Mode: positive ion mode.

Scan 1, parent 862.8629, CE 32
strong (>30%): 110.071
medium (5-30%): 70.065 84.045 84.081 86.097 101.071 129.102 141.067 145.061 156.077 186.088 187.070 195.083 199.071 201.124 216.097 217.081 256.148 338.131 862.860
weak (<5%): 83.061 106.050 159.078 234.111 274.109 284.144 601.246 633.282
Small ions: 156.077 C6H10N3O2+, 145.061 C5H9N2O3+, 141.067 C6H9N2O2+, 129.102 C6H13N2O+, 110.071 C5H8N3+, 101.071 C4H9N2O+, 86.097 C5H12N+, 84.081 C5H10N+, 84.045 C4H6NO+, 70.065 C4H8N+. The spectrum may be mixed. Retention time: 5.8 min.

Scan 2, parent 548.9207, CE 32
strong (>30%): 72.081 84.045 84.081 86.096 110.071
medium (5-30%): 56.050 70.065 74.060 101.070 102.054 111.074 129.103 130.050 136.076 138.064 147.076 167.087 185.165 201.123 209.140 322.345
Small ions: 147.076 C5H11N2O3+, 136.076 C8H10NO+, 130.050 C5H8NO3+, 129.103 C6H13N2O+, 110.071 C5H8N3+, 101.070 C4H9N2O+, 86.096 C5H12N+, 84.081 C5H10N+, 84.045 C4H6NO+, 74.060 C3H8NO+, 72.081 C4H10N+, 70.065 C4H8N+, 56.050 C3H6N+. Retention time: 5.6 min.

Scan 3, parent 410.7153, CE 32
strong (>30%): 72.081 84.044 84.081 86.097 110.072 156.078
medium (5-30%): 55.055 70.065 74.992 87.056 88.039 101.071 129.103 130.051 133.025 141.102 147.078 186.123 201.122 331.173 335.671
Small ions: 141.102 C7H13N2O+, 129.103 C6H13N2O+, 110.072 C5H8N3+, 101.071 C4H9N2O+, 88.039 C3H6NO2+, 86.097 C5H12N+, 84.081 C5H10N+, 84.044 C4H6NO+, 72.081 C4H10N+, 70.065 C4H8N+, 55.055 C4H7+. Retention time: 5.5 min.

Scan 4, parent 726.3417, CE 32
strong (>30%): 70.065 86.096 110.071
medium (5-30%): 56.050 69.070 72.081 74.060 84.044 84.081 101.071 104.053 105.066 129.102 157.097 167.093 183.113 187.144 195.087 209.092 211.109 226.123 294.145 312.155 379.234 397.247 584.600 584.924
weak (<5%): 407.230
Small ions: 167.093 C7H11N4O+, 157.097 C7H13N2O2+, 129.102 C6H13N2O+, 110.071 C5H8N3+, 105.066 C3H9N2O2+, 101.071 C4H9N2O+, 86.096 C5H12N+, 84.081 C5H10N+, 84.044 C4H6NO+, 74.060 C3H8NO+, 72.081 C4H10N+, 70.065 C4H8N+, 69.070 C5H9+, 56.050 C3H6N+. The spectrum may be mixed. Retention time: 5.8 min.

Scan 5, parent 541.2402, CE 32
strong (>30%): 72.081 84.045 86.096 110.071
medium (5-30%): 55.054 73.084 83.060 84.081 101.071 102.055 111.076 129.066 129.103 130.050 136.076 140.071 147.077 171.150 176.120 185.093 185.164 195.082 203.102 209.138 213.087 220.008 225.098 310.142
Small ions: 147.077 C5H11N2O3+, 140.071 C7H10NO2+, 136.076 C8H10NO+, 130.050 C5H8NO3+, 129.103 C6H13N2O+, 129.066 C5H9N2O2+, 110.071 C5H8N3+, 102.055 C4H8NO2+, 101.071 C4H9N2O+, 86.096 C5H12N+, 84.081 C5H10N+, 84.045 C4H6NO+, 83.060 C4H7N2+, 72.081 C4H10N+, 55.054 C4H7+. Candidate ion formulas, none certain: C26H33N6O7+ (94% of fragment height). The spectrum may be mixed. Retention time: 5.6 min.

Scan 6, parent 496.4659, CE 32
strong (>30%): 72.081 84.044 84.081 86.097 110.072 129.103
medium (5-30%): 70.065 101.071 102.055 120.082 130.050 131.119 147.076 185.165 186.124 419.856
Small ions: 130.050 C5H8NO3+, 129.103 C6H13N2O+, 110.072 C5H8N3+, 102.055 C4H8NO2+, 101.071 C4H9N2O+, 86.097 C5H12N+, 84.081 C5H10N+, 84.044 C4H6NO+, 72.081 C4H10N+, 70.065 C4H8N+. Retention time: 5.8 min.

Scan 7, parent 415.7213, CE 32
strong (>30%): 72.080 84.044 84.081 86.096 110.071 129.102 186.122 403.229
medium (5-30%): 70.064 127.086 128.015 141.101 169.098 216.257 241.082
Small ions: 129.102 C6H13N2O+, 110.071 C5H8N3+, 86.096 C5H12N+, 84.081 C5H10N+, 84.044 C4H6NO+, 72.080 C4H10N+. The spectrum may be mixed. Retention time: 5.8 min.

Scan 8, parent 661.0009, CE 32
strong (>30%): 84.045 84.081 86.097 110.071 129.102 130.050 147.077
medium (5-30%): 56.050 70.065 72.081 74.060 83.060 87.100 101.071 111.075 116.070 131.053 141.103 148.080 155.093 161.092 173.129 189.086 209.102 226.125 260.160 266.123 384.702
Small ions: 173.129 C8H17N2O2+, 161.092 C6H13N2O3+, 155.093 C6H11N4O+, 147.077 C5H11N2O3+, 141.103 C7H13N2O+, 130.050 C5H8NO3+, 129.102 C6H13N2O+, 116.070 C5H10NO2+, 110.071 C5H8N3+, 101.071 C4H9N2O+, 86.097 C5H12N+, 84.081 C5H10N+, 84.045 C4H6NO+, 83.060 C4H7N2+, 74.060 C3H8NO+, 72.081 C4H10N+, 70.065 C4H8N+, 56.050 C3H6N+. The spectrum may be mixed. Retention time: 5.7 min.

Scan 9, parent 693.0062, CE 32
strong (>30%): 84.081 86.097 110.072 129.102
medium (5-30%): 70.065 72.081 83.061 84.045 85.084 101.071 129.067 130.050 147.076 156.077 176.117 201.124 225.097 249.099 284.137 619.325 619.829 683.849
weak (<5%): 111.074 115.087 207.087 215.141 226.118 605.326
Small ions: 156.077 C6H10N3O2+, 147.076 C5H11N2O3+, 130.050 C5H8NO3+, 129.102 C6H13N2O+, 110.072 C5H8N3+, 101.071 C4H9N2O+, 86.097 C5H12N+, 84.081 C5H10N+, 84.045 C4H6NO+, 83.061 C4H7N2+, 72.081 C4H10N+, 70.065 C4H8N+. Retention time: 5.8 min.

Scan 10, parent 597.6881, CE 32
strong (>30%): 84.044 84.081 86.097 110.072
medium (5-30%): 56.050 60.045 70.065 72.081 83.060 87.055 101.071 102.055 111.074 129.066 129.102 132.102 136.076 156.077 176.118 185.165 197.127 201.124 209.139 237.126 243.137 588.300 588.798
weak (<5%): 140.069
Small ions: 156.077 C6H10N3O2+, 136.076 C8H10NO+, 132.102 C6H14NO2+, 129.102 C6H13N2O+, 129.066 C5H9N2O2+, 110.072 C5H8N3+, 102.055 C4H8NO2+, 101.071 C4H9N2O+, 87.055 C3H7N2O+, 86.097 C5H12N+, 84.081 C5H10N+, 84.044 C4H6NO+, 83.060 C4H7N2+, 72.081 C4H10N+, 70.065 C4H8N+, 60.045 C2H6NO+, 56.050 C3H6N+. Retention time: 5.8 min.

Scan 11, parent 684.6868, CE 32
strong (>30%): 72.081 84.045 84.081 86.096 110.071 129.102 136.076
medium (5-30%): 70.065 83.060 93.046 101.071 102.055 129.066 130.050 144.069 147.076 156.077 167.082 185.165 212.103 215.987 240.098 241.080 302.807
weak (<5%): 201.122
Small ions: 167.082 C8H11N2O2+, 156.077 C6H10N3O2+, 136.076 C8H10NO+, 130.050 C5H8NO3+, 129.102 C6H13N2O+, 129.066 C5H9N2O2+, 110.071 C5H8N3+, 102.055 C4H8NO2+, 101.071 C4H9N2O+, 86.096 C5H12N+, 84.081 C5H10N+, 84.045 C4H6NO+, 83.060 C4H7N2+, 72.081 C4H10N+, 70.065 C4H8N+. Retention time: 5.8 min.

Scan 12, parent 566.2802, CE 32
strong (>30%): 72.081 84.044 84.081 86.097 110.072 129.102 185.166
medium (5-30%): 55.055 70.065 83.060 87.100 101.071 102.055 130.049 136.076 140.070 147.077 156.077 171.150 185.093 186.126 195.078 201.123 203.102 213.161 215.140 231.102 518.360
Small ions: 156.077 C6H10N3O2+, 147.077 C5H11N2O3+, 140.070 C7H10NO2+, 136.076 C8H10NO+, 129.102 C6H13N2O+, 110.072 C5H8N3+, 102.055 C4H8NO2+, 101.071 C4H9N2O+, 86.097 C5H12N+, 84.081 C5H10N+, 84.044 C4H6NO+, 83.060 C4H7N2+, 72.081 C4H10N+, 70.065 C4H8N+. The spectrum may be mixed. Retention time: 5.8 min.

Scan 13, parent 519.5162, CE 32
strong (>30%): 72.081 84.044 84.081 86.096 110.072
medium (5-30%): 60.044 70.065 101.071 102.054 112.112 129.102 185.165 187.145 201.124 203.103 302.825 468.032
Small ions: 129.102 C6H13N2O+, 112.112 C7H14N+, 101.071 C4H9N2O+, 86.096 C5H12N+, 84.081 C5H10N+, 84.044 C4H6NO+, 72.081 C4H10N+, 70.065 C4H8N+, 60.044 C2H6NO+. The spectrum may be mixed. Retention time: 5.8 min.

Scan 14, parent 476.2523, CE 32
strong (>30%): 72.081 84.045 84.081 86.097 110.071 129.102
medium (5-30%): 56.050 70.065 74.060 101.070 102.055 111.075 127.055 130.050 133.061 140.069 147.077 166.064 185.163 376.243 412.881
Small ions: 147.077 C5H11N2O3+, 130.050 C5H8NO3+, 110.071 C5H8N3+, 102.055 C4H8NO2+, 86.097 C5H12N+, 84.081 C5H10N+, 84.045 C4H6NO+, 74.060 C3H8NO+, 72.081 C4H10N+, 70.065 C4H8N+, 56.050 C3H6N+. The spectrum may be mixed. Retention time: 5.8 min.

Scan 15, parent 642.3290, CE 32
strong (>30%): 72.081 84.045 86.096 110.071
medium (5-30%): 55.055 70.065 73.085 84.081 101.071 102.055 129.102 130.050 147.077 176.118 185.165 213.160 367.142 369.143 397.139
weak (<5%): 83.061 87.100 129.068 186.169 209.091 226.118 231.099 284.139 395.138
Tentative composition C36H44N5O6+. The spectrum may be mixed. Retention time: 5.8 min.
Assigned peaks: 55.055: C4H7+; 70.065: C4H8N+; 72.081: C4H10N+; 83.061: C4H7N2+; 84.045: C4H6NO+; 84.081: C5H10N+; 86.096: C5H12N+; 101.071: C4H9N2O+; 102.055: C4H8NO2+; 110.071: C5H8N3+; 129.102: C6H13N2O+; 130.050: C5H8NO3+; 147.077: C5H11N2O3+; 176.118: C10H14N3+; 185.165: C10H21N2O+; 213.160: C11H21N2O2+; 226.118: C10H16N3O3+; 395.138: C25H19N2O3+; 397.139: C21H21N2O6+

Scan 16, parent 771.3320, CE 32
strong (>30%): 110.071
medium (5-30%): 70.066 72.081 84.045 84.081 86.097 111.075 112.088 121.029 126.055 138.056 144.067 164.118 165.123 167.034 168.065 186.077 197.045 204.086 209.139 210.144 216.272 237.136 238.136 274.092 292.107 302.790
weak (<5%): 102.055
Small ions: 164.118 C9H14N3+, 126.055 C6H8NO2+, 110.071 C5H8N3+, 86.097 C5H12N+, 84.081 C5H10N+, 84.045 C4H6NO+, 72.081 C4H10N+, 70.066 C4H8N+. Retention time: 5.6 min.

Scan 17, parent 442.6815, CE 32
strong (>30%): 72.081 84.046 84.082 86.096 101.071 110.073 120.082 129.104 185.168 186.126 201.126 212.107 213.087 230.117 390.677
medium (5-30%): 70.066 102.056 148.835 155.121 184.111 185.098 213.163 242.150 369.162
Small ions: 101.071 C4H9N2O+, 86.096 C5H12N+, 72.081 C4H10N+. Retention time: 5.8 min.

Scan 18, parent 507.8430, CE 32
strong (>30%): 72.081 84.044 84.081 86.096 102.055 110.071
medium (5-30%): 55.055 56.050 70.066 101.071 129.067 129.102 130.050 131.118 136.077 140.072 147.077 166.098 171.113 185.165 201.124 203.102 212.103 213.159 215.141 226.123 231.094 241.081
Small ions: 171.113 C8H15N2O2+, 166.098 C8H12N3O+, 147.077 C5H11N2O3+, 131.118 C6H15N2O+, 130.050 C5H8NO3+, 129.102 C6H13N2O+, 110.071 C5H8N3+, 102.055 C4H8NO2+, 101.071 C4H9N2O+, 86.096 C5H12N+, 84.081 C5H10N+, 84.044 C4H6NO+, 72.081 C4H10N+, 70.066 C4H8N+, 56.050 C3H6N+, 55.055 C4H7+. The spectrum may be mixed. Retention time: 5.7 min.

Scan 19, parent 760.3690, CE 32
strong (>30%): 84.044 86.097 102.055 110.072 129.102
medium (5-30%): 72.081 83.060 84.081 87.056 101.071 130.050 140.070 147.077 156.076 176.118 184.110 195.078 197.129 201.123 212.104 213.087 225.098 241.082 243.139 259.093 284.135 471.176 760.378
Small ions: 156.076 C6H10N3O2+, 130.050 C5H8NO3+, 129.102 C6H13N2O+, 110.072 C5H8N3+, 102.055 C4H8NO2+, 101.071 C4H9N2O+, 87.056 C3H7N2O+, 86.097 C5H12N+, 84.081 C5H10N+, 84.044 C4H6NO+, 83.060 C4H7N2+, 72.081 C4H10N+. The spectrum may be mixed. Retention time: 5.8 min.

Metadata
MS platform: Thermo Q Exactive HF-X Orbitrap
Study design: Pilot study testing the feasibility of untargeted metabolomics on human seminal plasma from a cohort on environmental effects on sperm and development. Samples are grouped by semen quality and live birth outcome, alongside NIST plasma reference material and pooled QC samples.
Run type: pooled QC
Sample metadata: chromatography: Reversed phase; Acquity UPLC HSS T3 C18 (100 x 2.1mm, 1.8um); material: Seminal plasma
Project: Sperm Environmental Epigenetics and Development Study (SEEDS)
